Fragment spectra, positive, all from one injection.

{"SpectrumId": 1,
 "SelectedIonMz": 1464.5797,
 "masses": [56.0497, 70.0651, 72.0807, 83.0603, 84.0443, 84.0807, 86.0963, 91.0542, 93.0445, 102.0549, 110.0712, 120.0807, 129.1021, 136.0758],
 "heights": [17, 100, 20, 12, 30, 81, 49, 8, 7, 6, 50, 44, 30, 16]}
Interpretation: Small ions: 136.0758 C8H10NO+, 129.1021 C6H13N2O+, 120.0807 C8H10N+, 110.0712 C5H8N3+, 102.0549 C4H8NO2+, 93.0445 C5H5N2+, 91.0542 C7H7+, 86.0963 C5H12N+, 84.0807 C5H10N+, 84.0443 C4H6NO+, 83.0603 C4H7N2+, 72.0807 C4H10N+, 70.0651 C4H8N+, 56.0497 C3H6N+. Often a marker: 136.0758 (tyrosine immonium), 120.0807 (phenylalanine immonium), 110.0712 (histidine immonium); isomers are possible. No formula scored well. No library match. Retention time: 5.0 min.

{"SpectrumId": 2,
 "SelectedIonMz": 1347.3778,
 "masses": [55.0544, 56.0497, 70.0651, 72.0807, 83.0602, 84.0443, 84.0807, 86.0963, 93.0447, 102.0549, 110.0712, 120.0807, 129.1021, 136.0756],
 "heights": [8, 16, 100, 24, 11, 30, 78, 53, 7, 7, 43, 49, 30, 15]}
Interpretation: Small ions: 136.0756 C8H10NO+, 129.1021 C6H13N2O+, 120.0807 C8H10N+, 110.0712 C5H8N3+, 102.0549 C4H8NO2+, 93.0447 C5H5N2+, 86.0963 C5H12N+, 84.0807 C5H10N+, 84.0443 C4H6NO+, 83.0602 C4H7N2+, 72.0807 C4H10N+, 70.0651 C4H8N+, 56.0497 C3H6N+, 55.0544 C4H7+. Often a marker: 136.0756 (tyrosine immonium), 120.0807 (phenylalanine immonium), 110.0712 (histidine immonium); isomers are possible. No formula scored well. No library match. Retention time: 5.0 min.

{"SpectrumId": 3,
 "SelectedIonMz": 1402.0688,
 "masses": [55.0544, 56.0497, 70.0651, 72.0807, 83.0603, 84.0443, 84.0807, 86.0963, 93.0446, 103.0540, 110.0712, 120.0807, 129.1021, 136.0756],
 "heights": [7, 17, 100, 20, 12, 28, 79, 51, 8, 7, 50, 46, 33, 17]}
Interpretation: Small ions: 136.0756 C8H10NO+, 129.1021 C6H13N2O+, 120.0807 C8H10N+, 110.0712 C5H8N3+, 103.0540 C8H7+, 93.0446 C5H5N2+, 86.0963 C5H12N+, 84.0807 C5H10N+, 84.0443 C4H6NO+, 83.0603 C4H7N2+, 72.0807 C4H10N+, 70.0651 C4H8N+, 56.0497 C3H6N+, 55.0544 C4H7+. Often a marker: 136.0756 (tyrosine immonium), 120.0807 (phenylalanine immonium), 110.0712 (histidine immonium); isomers are possible. No formula scored well. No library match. Retention time: 5.0 min.

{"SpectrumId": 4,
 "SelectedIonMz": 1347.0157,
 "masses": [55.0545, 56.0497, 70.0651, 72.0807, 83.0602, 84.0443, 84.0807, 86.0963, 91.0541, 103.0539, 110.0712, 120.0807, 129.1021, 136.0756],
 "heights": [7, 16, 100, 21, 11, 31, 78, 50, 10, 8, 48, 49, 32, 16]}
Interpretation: Small ions: 136.0756 C8H10NO+, 129.1021 C6H13N2O+, 120.0807 C8H10N+, 110.0712 C5H8N3+, 103.0539 C8H7+, 91.0541 C7H7+, 86.0963 C5H12N+, 84.0807 C5H10N+, 84.0443 C4H6NO+, 83.0602 C4H7N2+, 72.0807 C4H10N+, 70.0651 C4H8N+, 56.0497 C3H6N+, 55.0545 C4H7+. Often a marker: 136.0756 (tyrosine immonium), 120.0807 (phenylalanine immonium), 110.0712 (histidine immonium); isomers are possible. No formula scored well. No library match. Retention time: 5.0 min.

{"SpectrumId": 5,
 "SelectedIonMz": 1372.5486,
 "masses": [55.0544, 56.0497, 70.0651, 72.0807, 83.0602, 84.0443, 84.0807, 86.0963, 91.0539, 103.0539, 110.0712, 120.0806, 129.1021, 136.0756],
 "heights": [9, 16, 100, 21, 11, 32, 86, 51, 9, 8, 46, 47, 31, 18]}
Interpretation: Small ions: 136.0756 C8H10NO+, 129.1021 C6H13N2O+, 120.0806 C8H10N+, 110.0712 C5H8N3+, 103.0539 C8H7+, 91.0539 C7H7+, 86.0963 C5H12N+, 84.0807 C5H10N+, 84.0443 C4H6NO+, 83.0602 C4H7N2+, 72.0807 C4H10N+, 70.0651 C4H8N+, 56.0497 C3H6N+, 55.0544 C4H7+. Often a marker: 136.0756 (tyrosine immonium), 120.0806 (phenylalanine immonium), 110.0712 (histidine immonium); isomers are possible. No formula scored well. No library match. Retention time: 5.0 min.

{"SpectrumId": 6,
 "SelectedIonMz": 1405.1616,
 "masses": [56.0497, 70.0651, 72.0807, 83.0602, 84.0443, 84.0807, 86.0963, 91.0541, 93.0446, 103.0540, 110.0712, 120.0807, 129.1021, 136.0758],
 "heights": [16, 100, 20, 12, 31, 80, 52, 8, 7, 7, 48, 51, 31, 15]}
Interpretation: Small ions: 136.0758 C8H10NO+, 129.1021 C6H13N2O+, 120.0807 C8H10N+, 110.0712 C5H8N3+, 103.0540 C8H7+, 93.0446 C5H5N2+, 91.0541 C7H7+, 86.0963 C5H12N+, 84.0807 C5H10N+, 84.0443 C4H6NO+, 83.0602 C4H7N2+, 72.0807 C4H10N+, 70.0651 C4H8N+, 56.0497 C3H6N+. Often a marker: 120.0807 (phenylalanine immonium), 110.0712 (histidine immonium), 86.0963 (leucine or isoleucine immonium); isomers are possible. No formula scored well. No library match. Retention time: 5.0 min.

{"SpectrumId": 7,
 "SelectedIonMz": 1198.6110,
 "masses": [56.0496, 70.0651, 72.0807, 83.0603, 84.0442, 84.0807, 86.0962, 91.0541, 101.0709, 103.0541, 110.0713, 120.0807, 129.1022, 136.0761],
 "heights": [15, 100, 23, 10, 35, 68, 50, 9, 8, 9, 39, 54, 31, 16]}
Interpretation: Small ions: 136.0761 C8H10NO+, 129.1022 C6H13N2O+, 120.0807 C8H10N+, 110.0713 C5H8N3+, 103.0541 C8H7+, 101.0709 C4H9N2O+, 91.0541 C7H7+, 86.0962 C5H12N+, 84.0807 C5H10N+, 84.0442 C4H6NO+, 83.0603 C4H7N2+, 72.0807 C4H10N+, 70.0651 C4H8N+, 56.0496 C3H6N+. Often a marker: 136.0761 (tyrosine immonium), 120.0807 (phenylalanine immonium), 110.0713 (histidine immonium); isomers are possible. No formula scored well. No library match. Retention time: 5.0 min.

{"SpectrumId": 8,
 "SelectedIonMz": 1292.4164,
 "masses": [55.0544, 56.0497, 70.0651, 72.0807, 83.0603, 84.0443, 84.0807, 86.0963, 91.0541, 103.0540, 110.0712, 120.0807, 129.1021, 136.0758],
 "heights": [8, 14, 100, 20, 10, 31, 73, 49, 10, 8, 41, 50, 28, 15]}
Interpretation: Small ions: 136.0758 C8H10NO+, 129.1021 C6H13N2O+, 120.0807 C8H10N+, 110.0712 C5H8N3+, 103.0540 C8H7+, 91.0541 C7H7+, 86.0963 C5H12N+, 84.0807 C5H10N+, 84.0443 C4H6NO+, 83.0603 C4H7N2+, 72.0807 C4H10N+, 70.0651 C4H8N+, 56.0497 C3H6N+, 55.0544 C4H7+. Often a marker: 136.0758 (tyrosine immonium), 120.0807 (phenylalanine immonium), 110.0712 (histidine immonium); isomers are possible. No formula scored well. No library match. Retention time: 5.0 min.

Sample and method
Organism or sample type: Mus musculus
Mass spectrometer: Q Exactive
Material: feces
Genotype: Baat knockout
Extract: 70% methanol
Dataset: BAAT knockout mouse metabolome
Accession: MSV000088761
